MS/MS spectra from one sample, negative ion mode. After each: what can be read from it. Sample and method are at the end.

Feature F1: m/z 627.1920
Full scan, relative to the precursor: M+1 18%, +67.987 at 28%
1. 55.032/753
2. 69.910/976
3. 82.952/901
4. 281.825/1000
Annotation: Tentative composition C28H35O16-. Much of the strong signal is not assigned to this ion. Elutes at 13.9 min. Energy setting: 53.

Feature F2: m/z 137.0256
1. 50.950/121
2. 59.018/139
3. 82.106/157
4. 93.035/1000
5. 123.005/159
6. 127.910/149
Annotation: Losses from the precursor: CO2 to 93.035. The spectrum may be mixed. Elutes at 15.1 min. Energy setting: 53.

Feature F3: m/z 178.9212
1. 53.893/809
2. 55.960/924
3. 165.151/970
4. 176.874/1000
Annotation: Likely inorganic or metal-containing ion. Estimated probability 0.65. The spectrum may be mixed. Elutes at 16.0 min. Energy setting: 53.

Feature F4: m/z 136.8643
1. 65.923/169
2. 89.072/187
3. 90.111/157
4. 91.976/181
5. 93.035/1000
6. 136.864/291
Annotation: Unknown. The spectrum may be mixed. Elutes at 17.2 min. Energy setting: 53.

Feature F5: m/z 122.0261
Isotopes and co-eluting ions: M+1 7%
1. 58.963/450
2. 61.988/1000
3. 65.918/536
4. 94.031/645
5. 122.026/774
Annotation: Likely inorganic or metal-containing ion. Estimated probability 0.65. Elutes at 17.7 min. Energy setting: 53.

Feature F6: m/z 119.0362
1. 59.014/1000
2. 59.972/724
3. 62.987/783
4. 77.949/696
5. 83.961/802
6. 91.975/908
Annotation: Tentative composition C5H3N4-. Much of the strong signal is not assigned to this ion. The spectrum may be mixed. Elutes at 18.2 min. Energy setting: 53.

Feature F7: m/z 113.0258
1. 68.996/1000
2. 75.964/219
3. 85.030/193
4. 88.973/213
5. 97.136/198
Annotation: No annotation. The spectrum may be mixed. Elutes at 18.6 min. Energy setting: 53.

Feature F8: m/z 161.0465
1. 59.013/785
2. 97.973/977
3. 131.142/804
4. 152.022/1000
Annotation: Tentative composition C7H5N4O-. The spectrum may be mixed. Elutes at 23.6 min. Energy setting: 53.

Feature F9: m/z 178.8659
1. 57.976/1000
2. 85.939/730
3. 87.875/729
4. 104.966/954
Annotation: Likely inorganic or metal-containing ion. Estimated probability 0.65. The spectrum may be mixed. Elutes at 24.0 min. Energy setting: 53.

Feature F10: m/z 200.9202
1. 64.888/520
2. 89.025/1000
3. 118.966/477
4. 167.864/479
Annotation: Likely inorganic or metal-containing ion. Estimated probability 0.65. The spectrum may be mixed. Elutes at 24.2 min. Energy setting: 53.

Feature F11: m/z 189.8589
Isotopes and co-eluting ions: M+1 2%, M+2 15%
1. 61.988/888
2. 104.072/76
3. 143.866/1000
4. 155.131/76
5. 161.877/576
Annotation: No annotation. Elutes at 26.9 min. Energy setting: 53.

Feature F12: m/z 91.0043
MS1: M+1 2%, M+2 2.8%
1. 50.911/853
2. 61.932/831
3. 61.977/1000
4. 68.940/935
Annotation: Likely inorganic or metal-containing ion. Estimated probability 0.65. Elutes at 27.7 min. Energy setting: 53.

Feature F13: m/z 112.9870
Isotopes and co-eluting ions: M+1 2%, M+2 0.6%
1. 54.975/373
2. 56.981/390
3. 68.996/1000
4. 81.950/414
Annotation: Likely inorganic or metal-containing ion. Estimated probability 0.65. Elutes at 28.5 min. Energy setting: 53.

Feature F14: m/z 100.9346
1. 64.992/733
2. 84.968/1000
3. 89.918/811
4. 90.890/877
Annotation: Likely inorganic or metal-containing ion. Estimated probability 0.65. The spectrum may be mixed. Elutes at 29.9 min. Energy setting: 53.

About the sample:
Organism: Rattus norvegicus
MS platform: Thermo Q Exactive Orbitrap
Dose: 15 mg/kg/day
Treatment: fluoxetine
Health: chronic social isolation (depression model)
Material: serum
Time: 3 weeks treatment
Sample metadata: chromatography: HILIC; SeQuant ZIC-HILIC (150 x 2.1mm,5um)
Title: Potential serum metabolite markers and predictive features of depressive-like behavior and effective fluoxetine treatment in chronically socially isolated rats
